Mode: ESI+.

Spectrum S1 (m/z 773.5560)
Mz 59.0481 Int 11.2 [C3H7O+]
Mz 59.0540 Int 15.4
Mz 96.0950 Int 6.2
Mz 115.0717 Int 5.8
Mz 115.0795 Int 9.8
Mz 116.0824 Int 3.8
Mz 117.0915 Int 100.0 [C6H13O2+]
Mz 118.0914 Int 2.9
Mz 129.0599 Int 4.9
Mz 159.1390 Int 4.9 [C9H19O2+]
Mz 175.1340 Int 74.7 [C9H19O3+]
Mz 176.1341 Int 5.0
Mz 177.1506 Int 3.8
Mz 217.1851 Int 6.5
Mz 233.1763 Int 32.0 [C12H25O4+]
Mz 234.1784 Int 3.2
Mz 237.1685 Int 4.8 [C11H25O5+]
Mz 291.2096 Int 6.6 [C22H27+]
Mz 291.2261 Int 6.6
Mz 349.2607 Int 4.7 [C18H37O6+]
Mz 373.3659 Int 3.9
Mz 378.2423 Int 3.3
Mz 465.3532 Int 3.4
Mz 613.3674 Int 3.2
Mz 679.4608 Int 3.3
Mz 691.3499 Int 2.9
Mz 693.3077 Int 4.1
Mz 750.3694 Int 2.9
Result: Best ion formula, uncertain: C39H81O14+. Another ion of the same compound would help confirm this. Eluted at 594 s.

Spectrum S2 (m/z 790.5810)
Mz 59.0511 Int 3.9
Mz 115.0766 Int 10.4 [C6H11O2+]
Mz 117.0911 Int 90.7 [C6H13O2+]
Mz 175.1327 Int 100.0 [C9H19O3+]
Mz 233.1757 Int 44.0 [C12H25O4+]
Mz 291.2110 Int 6.7 [C22H27+]
Mz 291.2208 Int 6.5
Mz 292.2176 Int 3.1
Mz 349.2574 Int 12.8 [C18H37O6+]
Mz 367.2552 Int 2.6
Mz 367.2772 Int 4.3
Mz 407.3022 Int 11.1 [C21H43O7+]
Mz 465.3521 Int 3.0
Mz 469.3431 Int 2.5
Mz 501.1650 Int 3.9
Mz 547.3214 Int 4.2
Mz 566.7194 Int 2.6
Mz 572.7519 Int 2.7
Mz 606.7668 Int 2.8
Mz 623.4291 Int 3.5
Mz 691.3383 Int 2.9
Mz 755.5590 Int 3.4
Mz 773.5594 Int 9.9 [C39H81O14+ (NH3 lost)]
Mz 773.5872 Int 4.1
Mz 774.5633 Int 4.5
Mz 775.5748 Int 2.5
Mz 785.1149 Int 2.7
Mz 790.5854 Int 64.2 [precursor]
Result: Tentatively CC(O)COC(C)COC(C)COC(C)COC(C)COC(C)COC(C)COC(C)COC(C)COC(C)COC(C)COC(C)COC(C)CO (C39H80O14, [M+NH4]+). This scan alone may not settle the call. Eluted at 596 s.
Candidates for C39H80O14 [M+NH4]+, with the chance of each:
- CC(O)COC(C)COC(C)COC(C)COC(C)COC(C)COC(C)COC(C)COC(C)COC(C)COC(C)COC(C)COC(C)CO 53%
- something else 47%

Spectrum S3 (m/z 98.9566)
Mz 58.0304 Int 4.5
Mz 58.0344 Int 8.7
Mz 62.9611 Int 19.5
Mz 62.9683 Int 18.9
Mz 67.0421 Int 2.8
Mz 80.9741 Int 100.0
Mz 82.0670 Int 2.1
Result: Likely inorganic or metal-containing ion. Eluted at 618 s.

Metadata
Source given for the study: cover crops
Preparation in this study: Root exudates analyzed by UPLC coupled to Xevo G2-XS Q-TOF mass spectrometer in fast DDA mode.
Material: root exudate
Data set: CoverCrop RootExudates LCMS/MS DDA
